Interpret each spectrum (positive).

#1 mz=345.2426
# over 20%
105.0699 [C8H9+] 123.0417 131.0856 [C10H11+] 137.0573 139.1116 [C9H15O+] 145.1010 [C11H13+] 197.0784 203.1071 [C13H15O2+ loss of C9H18O] 327.2312 [C22H31O2+ loss of H2O] 345.2417 [C22H33O3+ (precursor)]
Identity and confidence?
The ion is C22H33O3+. It comes off at 9.6 min.

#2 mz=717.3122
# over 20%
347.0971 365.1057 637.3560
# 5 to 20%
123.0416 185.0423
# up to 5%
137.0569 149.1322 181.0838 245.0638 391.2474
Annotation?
Mass differences fit SO3 to 637.3560. Candidate ion formulas, none certain: C32H54NaO14S+ 0.16. It comes off at 9.9 min.

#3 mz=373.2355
# over 20%
97.0649 [C6H9O+] 109.0650 [C7H9O+] 373.2350 [C21H34NaO4+ (precursor)]
# 5 to 20%
109.1014 [C8H13+] 123.0421 [C5H8NaO2+] 355.2249 [C21H32NaO3+ loss of H2O]
# up to 5%
93.0700 [C7H9+] 95.0856 [C7H11+] 123.0807 [C8H11O+] 355.2643
Which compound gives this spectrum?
Best ion formula, uncertain: C21H34NaO4+. It comes off at 10.4 min.
Chance of each structure for C21H34O4 [M+Na]+: 5-trans U-44069, CCCCCC(O)C=CC1C2COC(C2)C1CC=CCCCC(=O)O (0.19); CCCCCC(O)C=CC1CCC(=O)C1CC=CCCCC(=O)OC (0.05); not listed (0.76)

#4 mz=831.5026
# over 20%
367.2248 [C22H32NaO3+] 427.2458 [C24H36NaO5+]
# 5 to 20%
307.2033 [C20H28NaO+]
Identity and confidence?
The ion is C48H72NaO10+. A better scan would help confirm this. It comes off at 10.6 min.
Chance of each structure for C24H36O5 [2M+Na]+: CC(=O)OC1CC(C)=CC(=O)CC(C)C=CC2(C)CCC(C(C)(C)OC(C)=O)C12 (0.07); Diacetoxy Asperdiol, C=C(C)C1CCC(C)=CCCC2(C)OC2CCC(COC(C)=O)=CC1OC(C)=O (0.03); not listed (0.90)

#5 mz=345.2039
# over 20%
81.0701 [C6H9+] 95.0856 [C7H11+] 107.0856 [C8H11+] 119.0857 [C9H11+] 121.1012 [C9H13+] 123.0417 [C5H8NaO2+] 123.1168 [C9H15+] 133.1013 [C10H13+] 285.2211 345.2035 [C19H30NaO4+ (precursor)]
Best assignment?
Best ion formula, uncertain: C19H30NaO4+. This ion alone may not settle the call. It comes off at 10.0 min.

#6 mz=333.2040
# over 20%
333.2038 [C18H30NaO4+ (precursor)]
# 5 to 20%
81.0701 [C6H9+] 91.0542 [C7H7+] 93.0697 [C7H9+] 95.0856 [C7H11+] 107.0855 [C8H11+] 135.1169 [C10H15+ loss of C8H15NaO4] 136.1204 147.1167 [C11H15+ loss of C7H15NaO4] 301.2159
What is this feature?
Best ion formula, uncertain: C18H30NaO4+. The call may need more than this one scan. It comes off at 9.6 min.

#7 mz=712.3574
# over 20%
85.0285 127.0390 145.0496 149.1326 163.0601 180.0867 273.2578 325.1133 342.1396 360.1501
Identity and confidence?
Low-mass fragments fit 163.0601 C6H11O5+, 149.1326 C11H17+, 145.0496 C6H9O4+, 127.0390 C6H7O3+, 85.0285 C4H5O2+. It comes off at 9.9 min.

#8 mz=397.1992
# over 20%
397.1978 [C22H30NaO5+ (precursor)]
# 5 to 20%
123.0418 [C5H8NaO2+] 137.0573 [C6H10NaO2+] 175.0731 [C9H12NaO2+] 193.0835 [C9H14NaO3+] 207.0994 [C10H16NaO3+ loss of C12H14O2] 209.0786 [C9H14NaO4+ loss of C13H16O] 237.1100 [C11H18NaO4+ loss of C11H12O] 267.1193
# up to 5%
121.0626 [C6H10NaO+]
What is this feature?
C22H30NaO5+; most likely C22H30O5 as [M+Na]+. No structure assigned. It comes off at 8.8 min.

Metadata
Species named by the depositors: Coral
Mass spectrometer: Q Exactive
Title: Coral Organelles
Repository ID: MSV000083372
